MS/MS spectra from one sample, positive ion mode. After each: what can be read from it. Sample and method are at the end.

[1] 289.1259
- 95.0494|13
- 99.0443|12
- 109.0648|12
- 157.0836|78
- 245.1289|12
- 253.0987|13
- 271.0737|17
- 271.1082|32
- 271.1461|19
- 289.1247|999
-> Mass differences fit C5H8O4 to 157.0836. By mass alone: 109.0648 C7H9O+, 99.0443 C5H7O2+, 95.0494 C6H7O+. Eluted at 2.9 min.

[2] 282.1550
- 88.0394|999 "C3H6NO2+"
- 89.0598|852 "C4H9O2+ (piece *CCOCCO)"
- 133.0860|562 "C6H13O3+ (piece *CCOCCOCCO)"
- 177.1126|92 "C8H17O4+ (piece *CCOCCOCCOCCO)"
- 182.1541|390
- 222.1485|76
- 239.1491|477 "C10H23O6+ (HNCO lost)"
- 264.0868|167
- 264.1237|187
- 264.1601|111
-> [M+H]+ of C11H23NO7, probably NC(=O)OCCOCCOCCOCCOCCO. Eluted at 2.8 min.
Ranked candidates for C11H23NO7 [M+H]+: NC(=O)OCCOCCOCCOCCOCCO, p=0.71; something else, p=0.29

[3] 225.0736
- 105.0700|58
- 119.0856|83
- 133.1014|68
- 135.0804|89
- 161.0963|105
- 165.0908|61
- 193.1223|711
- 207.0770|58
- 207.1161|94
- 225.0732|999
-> Ion formula probably C9H14NaO5+. A better scan would help confirm this. Eluted at 2.8 min.

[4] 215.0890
- 95.0491|32 "C6H7O+"
- 109.0649|135 "C7H9O+"
- 111.0441|42 "C6H7O2+"
- 123.0804|111
- 137.0598|56 "C8H9O2+ (H7NaO3 lost)"
- 141.0910|193 "C8H13O2+ (H3NaO3 lost)"
- 151.0753|38
- 169.0860|215
- 179.0703|71
- 215.0893|999 "precursor"
-> Ion formula probably C8H16NaO5+. The call may need more than this one scan. Eluted at 2.6 min.

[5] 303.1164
- 123.0806|439
- 157.0836|387 "C6H14NaO3+"
- 165.0917|257 "C10H13O2+"
- 173.0790|345 "C6H14NaO4+"
- 205.1227|209
- 217.1049|999 "C8H18NaO5+ (C2H2N2O2 lost)"
- 260.1111|232 "C9H19NNaO6+ (HNCO lost)"
- 271.0791|572
- 285.1223|404
- 286.0896|754 "C10H17NNaO7+ (NH3 lost)"
-> Ion C10H20N2NaO7+, likely [M+Na]+ of C10H20N2O7; structure open. Class: Carboxylic acids and derivatives. This ion alone may not settle the call. Eluted at 2.7 min.

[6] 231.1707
- 86.0966|771 "C5H12N+"
- 107.0856|198 "C8H11+"
- 111.0441|210 "C6H7O2+"
- 111.0805|227 "C7H11O+"
- 132.1019|999 "C6H14NO2+ (C5H9NO lost)"
- 139.0754|399 "C8H11O2+ (C3H12N2O lost)"
- 155.0704|223
- 185.1649|286 "C10H21N2O+ (CH2O2 lost)"
- 202.1225|659
- 231.1715|667 "precursor"
-> Ion C11H23N2O3+, likely [M+H]+ of C11H22N2O3; structure open. Class: Carboxylic acids and derivatives. A better scan would help confirm this. Eluted at 2.8 min.

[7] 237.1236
- 115.0754|80 "C6H11O2+"
- 120.0809|912 "C8H10N+"
- 121.0761|61 "C7H9N2+"
- 136.0619|235
- 166.0864|999 "C9H12NO2+ (C3H5NO lost)"
- 191.1178|165 "C11H15N2O+ (CH2O2 lost)"
- 205.0975|44 "C11H13N2O2+ (CH4O lost)"
- 219.1134|368 "C12H15N2O2+ (H2O lost)"
- 219.1484|109
- 237.1237|754 "precursor"
-> Tentatively Ala-phe, CC(N)C(=O)NC(Cc1ccccc1)C(=O)O or a related isomer (C12H16N2O3, [M+H]+). Eluted at 2.7 min.

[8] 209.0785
- 89.0598|303 "C4H9O2+"
- 103.0754|499 "C5H11O2+"
- 109.0648|121 "C7H9O+"
- 137.0589|117 "C8H9O2+ (CH5NaO2 lost)"
- 149.0963|130
- 151.0752|129 "C9H11O2+ (H3NaO2 lost)"
- 163.1227|90
- 177.0907|174
- 191.0810|104
- 209.0778|999 "precursor"
-> Ion C9H14NaO4+, likely [M+Na]+ of C9H14O4; structure open. This ion alone may not settle the call. Eluted at 2.9 min.

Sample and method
Source given for the study: environmental samples
Acquired on: Q Exactive
Preparation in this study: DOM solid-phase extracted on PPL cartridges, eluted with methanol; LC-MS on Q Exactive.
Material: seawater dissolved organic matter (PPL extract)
Setting: water depth 2 m
Extract: PPL solid-phase extraction, methanol
Project: DOM - Patagonia Fjord
